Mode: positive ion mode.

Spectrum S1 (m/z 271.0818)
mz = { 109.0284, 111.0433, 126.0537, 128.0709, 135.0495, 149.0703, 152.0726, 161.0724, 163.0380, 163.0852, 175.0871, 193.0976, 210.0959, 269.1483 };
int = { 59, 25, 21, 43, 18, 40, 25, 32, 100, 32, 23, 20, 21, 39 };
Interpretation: Losses from the precursor: C6H10O5 to 109.0284. Formula: undetermined. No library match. tR 0.4 min.

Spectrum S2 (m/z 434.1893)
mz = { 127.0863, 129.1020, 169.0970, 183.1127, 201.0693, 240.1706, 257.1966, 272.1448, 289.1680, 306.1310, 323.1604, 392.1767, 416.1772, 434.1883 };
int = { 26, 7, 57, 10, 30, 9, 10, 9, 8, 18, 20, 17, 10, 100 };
ann = ["C6H11N2O+", "C6H13N2O+", "C8H13N2O2+", "C9H15N2O2+", "", "C12H22N3O2+", "C12H25N4O2+", "C12H22N3O2S+", "", "C12H24N3O2S2+", "", "C15H30N5O3S2+", "C17H30N5O3S2+", "precursor"]
Interpretation: C17H32N5O4S2+; most likely C17H31N5O4S2 as [M+H]+. No structure assigned. A better scan would help confirm this. tR 0.4 min.

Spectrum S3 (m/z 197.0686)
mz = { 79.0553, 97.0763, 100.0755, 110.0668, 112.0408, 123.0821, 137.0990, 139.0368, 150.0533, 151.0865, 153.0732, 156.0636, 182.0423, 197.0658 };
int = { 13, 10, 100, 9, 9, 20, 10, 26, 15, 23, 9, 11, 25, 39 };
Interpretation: Low-mass fragments fit 97.0763 C5H9N2+, 79.0553 C6H7+. Formula: undetermined. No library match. tR 0.5 min.

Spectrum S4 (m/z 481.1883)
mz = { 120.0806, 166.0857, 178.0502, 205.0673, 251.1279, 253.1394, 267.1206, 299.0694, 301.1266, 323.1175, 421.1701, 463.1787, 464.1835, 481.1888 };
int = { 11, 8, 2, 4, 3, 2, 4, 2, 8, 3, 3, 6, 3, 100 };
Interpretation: Losses from the precursor: H2O to 463.1787, C6H12O6 to 301.1266. Formula: undetermined. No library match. tR 0.5 min.

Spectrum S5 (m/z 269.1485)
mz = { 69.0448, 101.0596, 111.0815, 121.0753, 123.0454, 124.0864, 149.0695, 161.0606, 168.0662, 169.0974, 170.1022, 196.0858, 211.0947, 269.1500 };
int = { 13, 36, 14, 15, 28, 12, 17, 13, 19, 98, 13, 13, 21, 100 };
ann = ["C3H5N2+", "C5H9O2+", "C7H11O+", "C7H9N2+", "", "", "C8H9N2O+", "C10H9O2+", "C8H10NO3+", "C8H13N2O2+", "", "", "C11H15O4+", "precursor"]
Interpretation: Best ion formula, uncertain: C13H21N2O4+. A better scan would help confirm this. tR 0.6 min.
Possible structures for C13H21N2O4 [M]+ (probability): O=C(O)CCCCn1cc[n+](CCCCC(=O)O)c1 (in silico), p=10%; something else, p=90%

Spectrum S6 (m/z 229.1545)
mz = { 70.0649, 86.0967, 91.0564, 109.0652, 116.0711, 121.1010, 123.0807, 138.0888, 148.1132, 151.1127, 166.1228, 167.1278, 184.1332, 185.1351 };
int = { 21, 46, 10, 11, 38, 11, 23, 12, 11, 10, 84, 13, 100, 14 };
ann = ["C4H8N+", "C5H12N+", "", "C7H9O+", "C5H10NO2+", "C9H13+", "", "", "C10H14N+", "C10H15O+", "C10H16NO+", "", "C10H18NO2+", ""]
Interpretation: C11H21N2O3+; most likely C11H20N2O3 as [M+H]+. No structure assigned. Class: Carboxylic acids and derivatives. tR 0.8 min.

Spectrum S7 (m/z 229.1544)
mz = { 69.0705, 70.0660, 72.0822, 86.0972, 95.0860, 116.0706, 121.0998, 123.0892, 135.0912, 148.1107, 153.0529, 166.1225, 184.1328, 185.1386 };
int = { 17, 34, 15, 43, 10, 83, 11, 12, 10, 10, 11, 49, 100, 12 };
ann = ["C5H9+", "C4H8N+", "C4H10N+", "C5H12N+", "C7H11+", "C5H10NO2+", "C9H13+", "", "C8H11N2+", "C10H14N+", "", "C10H16NO+", "C10H18NO2+", ""]
Interpretation: C11H21N2O3+; most likely C11H20N2O3 as [M+H]+. No structure assigned. Class: Carboxylic acids and derivatives. tR 0.9 min.

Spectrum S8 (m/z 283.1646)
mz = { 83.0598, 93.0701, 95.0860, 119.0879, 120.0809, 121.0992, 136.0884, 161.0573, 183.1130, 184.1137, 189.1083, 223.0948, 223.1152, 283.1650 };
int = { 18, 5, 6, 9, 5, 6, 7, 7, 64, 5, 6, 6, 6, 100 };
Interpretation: Low-mass fragments fit 120.0809 C8H10N+, 95.0860 C7H11+, 93.0701 C7H9+. Formula candidates: C14H23N2O4+ 0.26. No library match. tR 0.9 min.

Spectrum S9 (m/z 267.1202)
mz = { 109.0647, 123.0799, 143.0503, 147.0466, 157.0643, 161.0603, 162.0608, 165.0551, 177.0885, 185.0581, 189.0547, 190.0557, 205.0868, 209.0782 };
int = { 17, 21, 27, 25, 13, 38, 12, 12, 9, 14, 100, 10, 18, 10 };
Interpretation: Best ion formula, uncertain: C12H20NaO5+. The call may need more than this one scan. tR 2.8 min.

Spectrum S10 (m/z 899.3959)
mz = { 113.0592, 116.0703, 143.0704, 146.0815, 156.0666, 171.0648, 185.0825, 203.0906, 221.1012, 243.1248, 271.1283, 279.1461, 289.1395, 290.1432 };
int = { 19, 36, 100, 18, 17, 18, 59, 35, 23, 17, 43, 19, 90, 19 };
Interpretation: Low-mass fragments fit 116.0703 C5H10NO2+. Formula: undetermined. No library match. tR 3.0 min.

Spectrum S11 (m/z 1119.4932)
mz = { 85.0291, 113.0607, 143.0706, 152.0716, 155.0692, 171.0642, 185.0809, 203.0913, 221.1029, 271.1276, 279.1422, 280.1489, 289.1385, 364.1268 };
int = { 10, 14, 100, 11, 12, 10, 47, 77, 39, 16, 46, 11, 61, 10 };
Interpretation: Low-mass fragments fit 85.0291 C4H5O2+. Formula: undetermined. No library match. tR 3.0 min.

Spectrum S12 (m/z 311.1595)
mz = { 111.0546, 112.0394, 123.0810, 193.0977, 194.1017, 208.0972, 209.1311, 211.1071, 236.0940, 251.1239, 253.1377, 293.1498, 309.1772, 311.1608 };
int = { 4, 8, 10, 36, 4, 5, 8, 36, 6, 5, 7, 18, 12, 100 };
ann = ["C5H7N2O+", "C5H6NO2+", "", "C10H13N2O2+", "", "C11H14NO3+", "", "C10H15N2O3+", "", "", "", "C15H21N2O4+", "", "precursor"]
Interpretation: Best ion formula, uncertain: C15H23N2O5+. tR 3.1 min.

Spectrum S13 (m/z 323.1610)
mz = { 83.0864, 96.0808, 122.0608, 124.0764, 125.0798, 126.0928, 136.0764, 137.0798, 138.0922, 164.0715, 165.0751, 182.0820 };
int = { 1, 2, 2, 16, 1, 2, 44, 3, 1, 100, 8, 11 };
ann = ["", "", "", "C7H10NO+", "", "", "C8H10NO+", "", "", "C9H10NO2+", "", "C9H12NO3+"]
Interpretation: Best ion formula, uncertain: C16H23N2O5+. tR 3.6 min.

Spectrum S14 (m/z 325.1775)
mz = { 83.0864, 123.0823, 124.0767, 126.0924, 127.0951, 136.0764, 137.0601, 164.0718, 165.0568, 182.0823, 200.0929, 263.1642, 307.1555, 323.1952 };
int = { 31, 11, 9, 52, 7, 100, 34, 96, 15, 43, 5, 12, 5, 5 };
ann = ["C6H11+", "", "C7H10NO+", "C7H12NO+", "", "C8H10NO+", "C8H9O2+", "C9H10NO2+", "", "C9H12NO3+", "C9H14NO4+", "", "", ""]
Interpretation: Best ion formula, uncertain: C16H25N2O5+. The call may need more than this one scan. tR 3.7 min.

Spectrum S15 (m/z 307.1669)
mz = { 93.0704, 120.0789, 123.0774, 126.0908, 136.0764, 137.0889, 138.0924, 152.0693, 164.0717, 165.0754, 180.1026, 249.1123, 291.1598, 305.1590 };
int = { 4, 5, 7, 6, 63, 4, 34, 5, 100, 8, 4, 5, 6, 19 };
ann = ["C7H9+", "C8H10N+", "", "C7H12NO+", "C8H10NO+", "", "C8H12NO+", "C8H10NO2+", "C9H10NO2+", "", "C10H14NO2+", "C14H17O4+", "", ""]
Interpretation: Composition C16H23N2O4+; not identified further. A better scan would help confirm this. tR 3.8 min.

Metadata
Sample origin: Homo sapiens
MS platform: maXis
Method: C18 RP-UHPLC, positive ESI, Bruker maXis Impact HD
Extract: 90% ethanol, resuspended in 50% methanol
Material: feces (swab extract)
Project: feeding study
Tags: human, fecal, swab wash test
